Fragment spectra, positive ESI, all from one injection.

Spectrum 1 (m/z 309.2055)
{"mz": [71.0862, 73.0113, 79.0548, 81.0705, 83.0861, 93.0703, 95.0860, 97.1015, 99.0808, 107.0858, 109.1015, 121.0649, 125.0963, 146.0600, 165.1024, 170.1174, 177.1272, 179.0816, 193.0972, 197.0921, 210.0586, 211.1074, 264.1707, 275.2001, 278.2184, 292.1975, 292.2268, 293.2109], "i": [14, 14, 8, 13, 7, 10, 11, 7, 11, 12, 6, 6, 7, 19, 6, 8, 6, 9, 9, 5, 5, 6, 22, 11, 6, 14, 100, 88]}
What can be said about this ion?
Ion formula probably C18H29O4+. RT = 679 s

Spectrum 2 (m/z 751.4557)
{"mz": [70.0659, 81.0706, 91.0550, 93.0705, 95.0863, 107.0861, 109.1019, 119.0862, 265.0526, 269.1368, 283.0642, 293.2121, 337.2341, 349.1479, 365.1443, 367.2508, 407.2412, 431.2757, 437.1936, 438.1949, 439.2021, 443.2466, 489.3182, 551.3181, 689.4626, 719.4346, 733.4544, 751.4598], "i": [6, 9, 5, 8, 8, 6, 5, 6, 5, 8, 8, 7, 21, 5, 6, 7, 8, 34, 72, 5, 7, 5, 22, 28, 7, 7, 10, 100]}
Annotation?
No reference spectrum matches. Formula: undetermined. Low-mass fragments fit 119.0862 C9H11+, 107.0861 C8H11+, 93.0705 C7H9+. RT = 680 s

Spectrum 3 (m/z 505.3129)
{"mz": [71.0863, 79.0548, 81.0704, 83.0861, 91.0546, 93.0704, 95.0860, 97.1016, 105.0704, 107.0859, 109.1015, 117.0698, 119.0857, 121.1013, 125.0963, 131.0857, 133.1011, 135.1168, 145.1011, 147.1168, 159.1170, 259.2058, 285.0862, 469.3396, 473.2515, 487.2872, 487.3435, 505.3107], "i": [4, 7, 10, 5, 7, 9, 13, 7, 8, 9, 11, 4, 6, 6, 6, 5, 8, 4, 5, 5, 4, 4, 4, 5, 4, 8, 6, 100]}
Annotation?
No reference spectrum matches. Formula candidates: C27H46NaO7+ (score 0.09, explains 86%). Low-mass fragments fit 159.1170 C12H15+, 147.1168 C11H15+, 145.1011 C11H13+, 135.1168 C10H15+, 133.1011 C10H13+, 131.0857 C10H11+, 125.0963 C8H13O+, 121.1013 C9H13+, 119.0857 C9H11+, 117.0698 C9H9+, 109.1015 C8H13+, 107.0859 C8H11+, 105.0704 C8H9+, 97.1016 C7H13+, 95.0860 C7H11+, 93.0704 C7H9+, 91.0546 C7H7+, 83.0861 C6H11+, 81.0704 C6H9+, 79.0548 C6H7+. Possible markers: 91.0546 (benzyl or tropylium). RT = 682 s

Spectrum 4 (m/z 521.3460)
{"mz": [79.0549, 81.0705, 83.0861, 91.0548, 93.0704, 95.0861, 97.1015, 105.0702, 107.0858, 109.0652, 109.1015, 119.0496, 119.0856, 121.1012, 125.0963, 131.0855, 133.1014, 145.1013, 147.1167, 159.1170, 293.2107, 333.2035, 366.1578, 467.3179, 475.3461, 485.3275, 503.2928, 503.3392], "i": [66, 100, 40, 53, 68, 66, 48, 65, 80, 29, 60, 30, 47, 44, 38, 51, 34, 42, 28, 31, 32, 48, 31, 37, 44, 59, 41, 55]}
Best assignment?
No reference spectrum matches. Formula: undetermined. Low-mass fragments fit 159.1170 C12H15+, 147.1167 C11H15+, 145.1013 C11H13+, 133.1014 C10H13+, 131.0855 C10H11+, 125.0963 C8H13O+, 121.1012 C9H13+, 119.0856 C9H11+, 109.1015 C8H13+, 109.0652 C7H9O+, 107.0858 C8H11+, 105.0702 C8H9+, 97.1015 C7H13+, 95.0861 C7H11+, 93.0704 C7H9+, 91.0548 C7H7+, 83.0861 C6H11+, 81.0705 C6H9+. Possible markers: 91.0548 (benzyl or tropylium). RT = 684 s

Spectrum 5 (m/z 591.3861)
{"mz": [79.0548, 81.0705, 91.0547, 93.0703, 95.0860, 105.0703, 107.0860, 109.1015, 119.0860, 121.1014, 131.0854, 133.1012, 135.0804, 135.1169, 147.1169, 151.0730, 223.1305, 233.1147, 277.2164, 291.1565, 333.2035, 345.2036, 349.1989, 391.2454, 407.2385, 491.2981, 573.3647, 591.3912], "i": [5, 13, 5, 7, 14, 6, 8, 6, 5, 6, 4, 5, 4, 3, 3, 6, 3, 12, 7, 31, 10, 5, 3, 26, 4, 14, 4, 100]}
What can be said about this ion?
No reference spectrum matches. Formula candidates: C32H56NaO8+ (score 0.32, explains 100%). Low-mass fragments fit 147.1169 C11H15+, 135.1169 C10H15+, 135.0804 C9H11O+, 133.1012 C10H13+, 131.0854 C10H11+, 121.1014 C9H13+, 119.0860 C9H11+, 109.1015 C8H13+, 107.0860 C8H11+, 105.0703 C8H9+, 95.0860 C7H11+, 93.0703 C7H9+, 91.0547 C7H7+, 81.0705 C6H9+, 79.0548 C6H7+. RT = 685 s

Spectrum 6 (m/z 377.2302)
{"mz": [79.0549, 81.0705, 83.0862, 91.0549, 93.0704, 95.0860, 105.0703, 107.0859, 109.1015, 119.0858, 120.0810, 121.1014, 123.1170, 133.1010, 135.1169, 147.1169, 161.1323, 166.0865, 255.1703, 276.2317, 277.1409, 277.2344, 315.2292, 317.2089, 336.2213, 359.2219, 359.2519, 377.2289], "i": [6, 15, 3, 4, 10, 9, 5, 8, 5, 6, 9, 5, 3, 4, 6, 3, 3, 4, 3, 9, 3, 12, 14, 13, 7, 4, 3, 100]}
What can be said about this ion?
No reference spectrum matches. Formula: undetermined. Mass differences fit C2H4O2 to 317.2089. Low-mass fragments fit 166.0865 C9H12NO2+, 161.1323 C12H17+, 147.1169 C11H15+, 135.1169 C10H15+, 133.1010 C10H13+, 123.1170 C9H15+, 121.1014 C9H13+, 120.0810 C8H10N+, 119.0858 C9H11+, 109.1015 C8H13+, 107.0859 C8H11+, 105.0703 C8H9+, 95.0860 C7H11+, 93.0704 C7H9+, 81.0705 C6H9+. Possible markers: 120.0810 (phenylalanine immonium). RT = 686 s

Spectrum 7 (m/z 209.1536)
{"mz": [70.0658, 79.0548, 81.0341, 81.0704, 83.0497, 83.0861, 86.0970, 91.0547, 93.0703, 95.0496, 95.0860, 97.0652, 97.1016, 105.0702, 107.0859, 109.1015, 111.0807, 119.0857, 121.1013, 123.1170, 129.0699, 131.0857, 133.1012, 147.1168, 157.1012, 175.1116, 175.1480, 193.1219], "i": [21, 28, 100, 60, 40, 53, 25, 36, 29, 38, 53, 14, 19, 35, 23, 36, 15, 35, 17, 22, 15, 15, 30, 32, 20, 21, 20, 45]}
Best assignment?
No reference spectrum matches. Formula: undetermined. Low-mass fragments fit 147.1168 C11H15+, 133.1012 C10H13+, 123.1170 C9H15+, 121.1013 C9H13+, 119.0857 C9H11+, 111.0807 C7H11O+, 109.1015 C8H13+, 107.0859 C8H11+, 105.0702 C8H9+, 97.1016 C7H13+, 97.0652 C6H9O+, 95.0860 C7H11+, 95.0496 C6H7O+, 93.0703 C7H9+, 91.0547 C7H7+, 86.0970 C5H12N+, 83.0861 C6H11+, 83.0497 C5H7O+, 81.0704 C6H9+, 81.0341 C5H5O+, 79.0548 C6H7+. Possible markers: 91.0547 (benzyl or tropylium), 86.0970 (leucine or isoleucine immonium). RT = 686 s

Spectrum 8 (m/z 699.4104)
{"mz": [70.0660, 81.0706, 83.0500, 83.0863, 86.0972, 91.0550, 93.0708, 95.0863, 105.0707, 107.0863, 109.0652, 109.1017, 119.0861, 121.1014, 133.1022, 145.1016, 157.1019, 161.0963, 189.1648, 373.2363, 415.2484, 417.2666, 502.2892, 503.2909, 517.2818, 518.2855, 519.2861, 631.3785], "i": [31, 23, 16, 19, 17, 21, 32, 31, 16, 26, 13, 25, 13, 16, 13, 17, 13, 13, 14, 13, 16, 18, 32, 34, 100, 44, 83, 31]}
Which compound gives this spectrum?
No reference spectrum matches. Formula: undetermined. Low-mass fragments fit 145.1016 C11H13+, 121.1014 C9H13+, 119.0861 C9H11+, 109.1017 C8H13+, 109.0652 C7H9O+. RT = 690 s

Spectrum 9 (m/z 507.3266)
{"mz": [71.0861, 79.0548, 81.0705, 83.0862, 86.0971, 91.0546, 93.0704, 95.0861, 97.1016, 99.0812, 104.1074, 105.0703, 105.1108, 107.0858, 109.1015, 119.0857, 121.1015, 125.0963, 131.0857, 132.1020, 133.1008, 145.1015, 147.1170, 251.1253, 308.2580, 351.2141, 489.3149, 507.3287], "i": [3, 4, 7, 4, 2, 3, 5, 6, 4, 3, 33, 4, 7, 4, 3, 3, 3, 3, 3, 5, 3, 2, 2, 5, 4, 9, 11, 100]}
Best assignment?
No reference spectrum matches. Formula: undetermined. Low-mass fragments fit 147.1170 C11H15+, 145.1015 C11H13+, 132.1020 C6H14NO2+, 131.0857 C10H11+, 125.0963 C8H13O+, 121.1015 C9H13+, 119.0857 C9H11+, 109.1015 C8H13+, 107.0858 C8H11+, 105.0703 C8H9+, 104.1074 C5H14NO+, 97.1016 C7H13+, 95.0861 C7H11+, 93.0704 C7H9+, 91.0546 C7H7+, 81.0705 C6H9+, 79.0548 C6H7+, 71.0861 C5H11+. Possible markers: 104.1074 (choline). RT = 690 s

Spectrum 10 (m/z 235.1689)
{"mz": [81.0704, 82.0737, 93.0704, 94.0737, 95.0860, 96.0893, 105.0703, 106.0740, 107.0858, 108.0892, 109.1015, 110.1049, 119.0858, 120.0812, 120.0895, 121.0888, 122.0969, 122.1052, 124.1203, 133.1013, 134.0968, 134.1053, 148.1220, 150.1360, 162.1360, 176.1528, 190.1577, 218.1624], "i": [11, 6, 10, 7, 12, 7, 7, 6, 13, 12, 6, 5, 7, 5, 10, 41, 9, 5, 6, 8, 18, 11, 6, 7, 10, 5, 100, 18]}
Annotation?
Ion C15H23O2+, likely [M+H]+ of C15H22O2; structure open. Much of the strong signal is not assigned to this ion. RT = 693 s

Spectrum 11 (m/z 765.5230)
{"mz": [236.1490, 294.2404, 394.2562], "i": [5, 24, 100], "assignment": ["C10H22NO5+", "C16H33NNaO2+", "C20H37NNaO5+"]}
What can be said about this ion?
Ion formula probably C40H74N2NaO10+. Another ion of the same compound would help confirm this. Estimated probability 0.52. RT = 693 s

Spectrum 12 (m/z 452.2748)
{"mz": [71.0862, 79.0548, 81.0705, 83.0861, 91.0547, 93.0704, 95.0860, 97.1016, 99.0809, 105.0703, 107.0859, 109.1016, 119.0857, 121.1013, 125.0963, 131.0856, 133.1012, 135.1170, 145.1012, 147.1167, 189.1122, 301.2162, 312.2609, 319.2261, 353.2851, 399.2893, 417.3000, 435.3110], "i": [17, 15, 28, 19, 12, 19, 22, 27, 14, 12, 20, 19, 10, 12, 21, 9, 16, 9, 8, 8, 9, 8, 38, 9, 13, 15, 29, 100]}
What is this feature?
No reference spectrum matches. Formula: undetermined. Low-mass fragments fit 147.1167 C11H15+, 145.1012 C11H13+, 135.1170 C10H15+, 133.1012 C10H13+, 131.0856 C10H11+, 125.0963 C8H13O+, 121.1013 C9H13+, 119.0857 C9H11+, 109.1016 C8H13+, 107.0859 C8H11+, 105.0703 C8H9+, 99.0809 C6H11O+, 97.1016 C7H13+, 95.0860 C7H11+, 93.0704 C7H9+, 91.0547 C7H7+, 83.0861 C6H11+, 81.0705 C6H9+, 79.0548 C6H7+. RT = 695 s

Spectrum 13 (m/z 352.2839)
{"mz": [79.0548, 81.0704, 83.0861, 91.0547, 93.0703, 95.0859, 97.1016, 100.0397, 105.0702, 107.0858, 109.1015, 119.0857, 121.1013, 123.1170, 131.0856, 133.1011, 135.1168, 145.1011, 147.1168, 149.1324, 159.1169, 163.1480, 173.1324, 187.1480, 243.2105, 261.2211, 335.2797, 336.2894], "i": [44, 100, 21, 22, 65, 92, 14, 25, 22, 47, 44, 18, 43, 20, 26, 15, 34, 23, 15, 29, 18, 21, 21, 14, 36, 85, 41, 21], "assignment": ["C6H7+", "C6H9+", "C6H11+", "C7H7+", "C7H9+", "C7H11+", "C7H13+", "C4H6NO2+", "C8H9+", "C8H11+", "C8H13+", "C9H11+", "C9H13+", "C9H15+", "C10H11+", "C10H13+", "C10H15+", "C11H13+", "C11H15+", "C11H17+", "C12H15+", "C12H19+", "C13H17+", "C14H19+", "C18H27+", "C18H29O+ (C3H9NO2 lost)", "", ""]}
Which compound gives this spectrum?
Composition C21H38NO3+; not identified further. Estimated probability 0.98. RT = 696 s

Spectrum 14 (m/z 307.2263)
{"mz": [71.0861, 79.0548, 81.0704, 83.0497, 83.0860, 91.0547, 93.0703, 95.0859, 97.1016, 99.0808, 105.0702, 107.0858, 109.1014, 119.0493, 119.0857, 121.1013, 125.0962, 133.1012, 135.1168, 145.1011, 147.1167, 149.1325, 151.1117, 161.1323, 193.1222, 273.1845, 277.2160, 291.1955], "i": [63, 59, 100, 27, 39, 45, 87, 95, 33, 51, 54, 71, 67, 41, 44, 58, 29, 47, 45, 30, 39, 27, 41, 27, 34, 30, 80, 77], "assignment": ["C5H11+", "C6H7+", "C6H9+", "C5H7O+", "C6H11+", "C7H7+", "C7H9+", "C7H11+", "C7H13+", "C6H11O+", "C8H9+", "C8H11+", "C8H13+", "C8H7O+", "C9H11+", "C9H13+", "C8H13O+", "C10H13+", "C10H15+", "C11H13+", "C11H15+", "C11H17+", "C10H15O+", "C12H17+", "C12H17O2+", "C18H25O2+ (CH6O lost)", "C18H29O2+ (CH2O lost)", "C18H27O3+ (CH4 lost)"]}
Best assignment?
A weak lead: MG 16:3, C19H32O4, [M+H-H2O]+. Estimated probability 0.56. RT = 697 s

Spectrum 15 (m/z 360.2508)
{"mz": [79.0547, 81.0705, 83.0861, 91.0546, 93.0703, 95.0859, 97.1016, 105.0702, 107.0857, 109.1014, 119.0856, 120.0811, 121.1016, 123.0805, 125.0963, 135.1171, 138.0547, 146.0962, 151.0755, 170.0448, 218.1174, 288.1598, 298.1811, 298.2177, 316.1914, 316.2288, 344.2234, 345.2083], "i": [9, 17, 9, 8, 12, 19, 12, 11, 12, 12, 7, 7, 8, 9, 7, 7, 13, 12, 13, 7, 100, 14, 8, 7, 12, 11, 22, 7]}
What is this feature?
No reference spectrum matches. Formula: undetermined. Low-mass fragments fit 146.0962 C10H12N+, 138.0547 C7H8NO2+, 135.1171 C10H15+, 125.0963 C8H13O+, 123.0805 C8H11O+, 121.1016 C9H13+, 120.0811 C8H10N+, 119.0856 C9H11+, 109.1014 C8H13+, 107.0857 C8H11+, 105.0702 C8H9+, 97.1016 C7H13+, 95.0859 C7H11+, 93.0703 C7H9+, 91.0546 C7H7+, 83.0861 C6H11+, 81.0705 C6H9+, 79.0547 C6H7+. RT = 702 s

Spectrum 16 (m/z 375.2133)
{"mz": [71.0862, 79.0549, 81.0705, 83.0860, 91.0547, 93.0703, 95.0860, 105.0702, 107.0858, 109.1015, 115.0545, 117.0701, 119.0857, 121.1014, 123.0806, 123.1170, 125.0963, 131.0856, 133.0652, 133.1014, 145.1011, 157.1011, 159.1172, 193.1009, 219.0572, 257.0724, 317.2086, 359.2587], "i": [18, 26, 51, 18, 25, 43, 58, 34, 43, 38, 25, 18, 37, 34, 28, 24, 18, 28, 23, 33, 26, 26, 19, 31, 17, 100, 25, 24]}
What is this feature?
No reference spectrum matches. Formula: undetermined. Low-mass fragments fit 159.1172 C12H15+, 157.1011 C12H13+, 145.1011 C11H13+, 133.1014 C10H13+, 131.0856 C10H11+, 125.0963 C8H13O+, 123.1170 C9H15+, 123.0806 C8H11O+, 121.1014 C9H13+, 119.0857 C9H11+, 117.0701 C9H9+, 115.0545 C9H7+, 109.1015 C8H13+, 107.0858 C8H11+, 105.0702 C8H9+, 95.0860 C7H11+, 93.0703 C7H9+, 91.0547 C7H7+, 83.0860 C6H11+, 81.0705 C6H9+. Possible markers: 91.0547 (benzyl or tropylium). RT = 703 s

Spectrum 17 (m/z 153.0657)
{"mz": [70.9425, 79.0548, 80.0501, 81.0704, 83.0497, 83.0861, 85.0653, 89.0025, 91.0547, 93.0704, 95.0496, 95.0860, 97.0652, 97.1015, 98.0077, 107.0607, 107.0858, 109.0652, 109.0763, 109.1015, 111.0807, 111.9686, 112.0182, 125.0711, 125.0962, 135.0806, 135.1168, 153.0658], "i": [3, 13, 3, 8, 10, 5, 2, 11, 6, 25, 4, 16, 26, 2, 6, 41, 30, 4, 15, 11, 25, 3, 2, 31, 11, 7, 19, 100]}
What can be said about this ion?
Ion C7H9N2O2+, likely [M+H]+ of C7H8N2O2; structure open. RT = 703 s

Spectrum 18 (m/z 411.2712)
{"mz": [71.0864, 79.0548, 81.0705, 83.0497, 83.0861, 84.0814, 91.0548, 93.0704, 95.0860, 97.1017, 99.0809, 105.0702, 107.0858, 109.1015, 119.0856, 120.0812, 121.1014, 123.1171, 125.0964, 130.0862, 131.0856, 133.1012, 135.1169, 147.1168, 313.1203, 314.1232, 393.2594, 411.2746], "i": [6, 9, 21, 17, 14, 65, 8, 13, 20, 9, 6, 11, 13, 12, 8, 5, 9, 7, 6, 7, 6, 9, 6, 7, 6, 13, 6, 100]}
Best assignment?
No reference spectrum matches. Formula: undetermined. Low-mass fragments fit 147.1168 C11H15+, 135.1169 C10H15+, 133.1012 C10H13+, 131.0856 C10H11+, 130.0862 C6H12NO2+, 125.0964 C8H13O+, 123.1171 C9H15+, 121.1014 C9H13+, 120.0812 C8H10N+, 119.0856 C9H11+, 109.1015 C8H13+, 107.0858 C8H11+, 105.0702 C8H9+, 99.0809 C6H11O+, 97.1017 C7H13+, 95.0860 C7H11+, 93.0704 C7H9+, 91.0548 C7H7+, 84.0814 C5H10N+, 83.0861 C6H11+, 83.0497 C5H7O+, 79.0548 C6H7+. Possible markers: 84.0814 (lysine or pipecolate immonium). RT = 704 s

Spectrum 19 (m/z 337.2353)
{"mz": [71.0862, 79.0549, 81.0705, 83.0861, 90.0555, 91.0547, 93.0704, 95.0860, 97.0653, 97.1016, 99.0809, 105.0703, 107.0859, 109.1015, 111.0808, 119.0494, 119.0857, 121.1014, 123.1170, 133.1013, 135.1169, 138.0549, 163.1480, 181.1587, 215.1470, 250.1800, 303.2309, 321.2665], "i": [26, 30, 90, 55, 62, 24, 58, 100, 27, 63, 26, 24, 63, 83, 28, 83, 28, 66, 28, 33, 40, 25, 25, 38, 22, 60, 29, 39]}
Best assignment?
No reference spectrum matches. Formula: undetermined. Low-mass fragments fit 163.1480 C12H19+, 135.1169 C10H15+, 133.1013 C10H13+, 123.1170 C9H15+, 121.1014 C9H13+, 119.0857 C9H11+, 111.0808 C7H11O+, 109.1015 C8H13+, 107.0859 C8H11+, 105.0703 C8H9+, 99.0809 C6H11O+, 97.1016 C7H13+, 97.0653 C6H9O+, 95.0860 C7H11+, 93.0704 C7H9+, 91.0547 C7H7+, 90.0555 C3H8NO2+, 83.0861 C6H11+, 81.0705 C6H9+. Possible markers: 91.0547 (benzyl or tropylium). RT = 706 s

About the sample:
Organism: Streptomyces clavuligerus
Strain: ATCC 27064
Title: Streptomyces clavuligerus Lab
